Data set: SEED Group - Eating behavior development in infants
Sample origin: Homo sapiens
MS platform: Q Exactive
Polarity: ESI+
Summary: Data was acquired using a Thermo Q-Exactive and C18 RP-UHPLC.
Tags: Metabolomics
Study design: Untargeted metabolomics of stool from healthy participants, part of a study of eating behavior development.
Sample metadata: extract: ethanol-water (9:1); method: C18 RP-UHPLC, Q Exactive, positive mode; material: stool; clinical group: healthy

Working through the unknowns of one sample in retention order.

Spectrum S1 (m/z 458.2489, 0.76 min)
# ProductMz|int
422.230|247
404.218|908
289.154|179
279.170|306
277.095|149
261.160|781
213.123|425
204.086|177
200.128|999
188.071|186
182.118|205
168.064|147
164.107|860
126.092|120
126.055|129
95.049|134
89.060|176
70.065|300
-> Mass differences fit 3 H2O to 404.218. Formula candidates: C21H36N3O8+ (84% of fragment height). If right, neutral C21H35N3O8, [M+H]+. Under C21H36N3O8+: fragment formulas: 404.218 C21H30N3O5+, 279.170 C15H23N2O3+, 261.160 C15H21N2O2+, 213.123 C10H17N2O3+, 204.086 C8H14NO5+, 200.128 C10H18NO3+, 188.071 C11H10NO2+, 182.118 C10H16NO2+, 164.107 C10H14NO+, 126.092 C7H12NO+, 126.055 C6H8NO2+, 95.049 C6H7O+, 89.060 C4H9O2+, 70.065 C4H8N+.

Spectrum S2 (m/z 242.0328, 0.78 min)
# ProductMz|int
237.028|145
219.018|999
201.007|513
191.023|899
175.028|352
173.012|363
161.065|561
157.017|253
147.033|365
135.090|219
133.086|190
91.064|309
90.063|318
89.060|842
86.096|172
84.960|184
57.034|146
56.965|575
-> Fragments with one fitting formula: 89.060 C4H9O2+, 86.096 C5H12N+, 57.034 C3H5O+.

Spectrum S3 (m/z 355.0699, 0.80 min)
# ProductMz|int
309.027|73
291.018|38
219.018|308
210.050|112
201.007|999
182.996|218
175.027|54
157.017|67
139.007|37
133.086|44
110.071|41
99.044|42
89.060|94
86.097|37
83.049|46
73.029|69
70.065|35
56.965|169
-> Reads as metal adduct ion.

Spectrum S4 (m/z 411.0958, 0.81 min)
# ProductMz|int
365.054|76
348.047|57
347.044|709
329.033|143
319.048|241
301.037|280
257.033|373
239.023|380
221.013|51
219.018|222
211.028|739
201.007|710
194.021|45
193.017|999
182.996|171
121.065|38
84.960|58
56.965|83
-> Formula candidates: C16H19N4O7S+ (92% of fragment height).

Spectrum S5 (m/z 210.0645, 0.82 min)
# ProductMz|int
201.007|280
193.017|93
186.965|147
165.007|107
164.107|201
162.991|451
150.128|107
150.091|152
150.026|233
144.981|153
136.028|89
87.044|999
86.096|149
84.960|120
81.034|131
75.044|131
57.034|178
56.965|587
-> Mass differences fit C2H7N to 165.007. Fragments with one fitting formula: 87.044 C4H7O2+, 81.034 C5H5O+, 75.044 C3H7O2+, 57.034 C3H5O+.

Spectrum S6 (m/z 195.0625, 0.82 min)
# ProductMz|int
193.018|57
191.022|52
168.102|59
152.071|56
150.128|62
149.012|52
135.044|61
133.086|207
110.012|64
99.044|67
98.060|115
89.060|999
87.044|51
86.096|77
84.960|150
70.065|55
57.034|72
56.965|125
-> Best ion formula, uncertain: C8H12NaO4+. This ion alone may not settle the call.
Annotated peaks: 57.034: C3H5O+; 87.044: C4H7O2+; 89.060: C4H9O2+; 99.044: C5H7O2+; 135.044: C8H7O2+

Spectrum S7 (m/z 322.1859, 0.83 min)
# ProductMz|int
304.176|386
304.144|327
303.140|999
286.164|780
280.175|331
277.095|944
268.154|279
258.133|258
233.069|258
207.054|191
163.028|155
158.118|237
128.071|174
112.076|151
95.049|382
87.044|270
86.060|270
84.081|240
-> Mass differences fit H2O to 304.176, 2 H2O to 286.164, C2H2O to 280.175, 3 H2O to 268.154. Fragments with one fitting formula: 158.118 C8H16NO2+, 128.071 C6H10NO2+, 112.076 C6H10NO+, 95.049 C6H7O+, 87.044 C4H7O2+, 86.060 C4H8NO+, 84.081 C5H10N+.

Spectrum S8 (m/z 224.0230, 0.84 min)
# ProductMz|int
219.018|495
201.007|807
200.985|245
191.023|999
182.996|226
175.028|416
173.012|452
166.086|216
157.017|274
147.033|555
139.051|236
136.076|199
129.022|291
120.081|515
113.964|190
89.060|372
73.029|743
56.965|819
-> Probably not a sample metabolite as such: calcium adduct ion, CaC8H10NO4+.

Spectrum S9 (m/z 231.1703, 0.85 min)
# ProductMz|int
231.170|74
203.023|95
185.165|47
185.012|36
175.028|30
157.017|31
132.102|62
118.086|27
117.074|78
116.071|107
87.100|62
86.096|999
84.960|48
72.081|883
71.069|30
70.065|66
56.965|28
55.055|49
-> Tentatively ValylIsoleucine, CCC(C)C(NC(=O)C(N)C(C)C)C(=O)O or a related isomer (C11H22N2O3, [M+H]+).
Annotated peaks: 55.055: C4H7+; 70.065: C4H8N+; 72.081: C4H10N+; 86.096: C5H12N+; 116.071: C5H10NO2+; 132.102: C6H14NO2+; 185.165: C10H21N2O+; 231.170: C11H23N2O3+ (precursor)

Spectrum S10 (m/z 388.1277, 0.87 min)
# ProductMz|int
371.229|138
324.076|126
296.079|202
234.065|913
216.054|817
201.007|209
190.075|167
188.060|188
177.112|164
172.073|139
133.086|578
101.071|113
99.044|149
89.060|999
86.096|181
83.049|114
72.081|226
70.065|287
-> Fragments with one fitting formula: 101.071 C4H9N2O+, 99.044 C5H7O2+, 89.060 C4H9O2+, 86.096 C5H12N+, 83.049 C5H7O+, 72.081 C4H10N+, 70.065 C4H8N+.

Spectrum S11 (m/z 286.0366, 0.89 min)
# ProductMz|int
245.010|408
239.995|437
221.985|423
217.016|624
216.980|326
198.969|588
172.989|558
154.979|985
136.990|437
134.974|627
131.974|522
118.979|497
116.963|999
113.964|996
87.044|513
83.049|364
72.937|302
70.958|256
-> Probably not a sample metabolite as such: iron adduct ion, FeC10H16NO5+.

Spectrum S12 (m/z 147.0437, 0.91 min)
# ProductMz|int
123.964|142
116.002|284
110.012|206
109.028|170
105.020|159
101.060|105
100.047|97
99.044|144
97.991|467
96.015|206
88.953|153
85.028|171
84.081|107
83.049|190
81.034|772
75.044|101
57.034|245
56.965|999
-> Mass differences fit CH5N to 116.002. Fragments with one fitting formula: 84.081 C5H10N+, 83.049 C5H7O+, 81.034 C5H5O+, 57.034 C3H5O+.

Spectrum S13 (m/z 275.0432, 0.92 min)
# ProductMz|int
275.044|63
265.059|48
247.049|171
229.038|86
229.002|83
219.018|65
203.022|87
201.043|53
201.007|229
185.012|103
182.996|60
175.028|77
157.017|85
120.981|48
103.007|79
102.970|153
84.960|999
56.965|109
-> Probably not a sample metabolite as such: calcium adduct ion, CaC9H15O7+.

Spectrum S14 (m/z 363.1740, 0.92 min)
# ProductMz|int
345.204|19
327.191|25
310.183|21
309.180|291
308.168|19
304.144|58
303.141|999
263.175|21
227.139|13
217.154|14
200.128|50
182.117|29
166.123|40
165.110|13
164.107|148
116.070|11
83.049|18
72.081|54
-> Fragments with one fitting formula: 164.107 C10H14NO+, 72.081 C4H10N+.

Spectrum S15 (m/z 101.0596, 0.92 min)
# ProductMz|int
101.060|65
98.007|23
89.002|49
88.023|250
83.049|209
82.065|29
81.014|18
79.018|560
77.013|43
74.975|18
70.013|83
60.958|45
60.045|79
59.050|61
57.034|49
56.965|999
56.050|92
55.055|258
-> Best ion formula, uncertain: C5H9O2+. May be an in-source fragment. Much of the strong signal is not assigned to this ion.
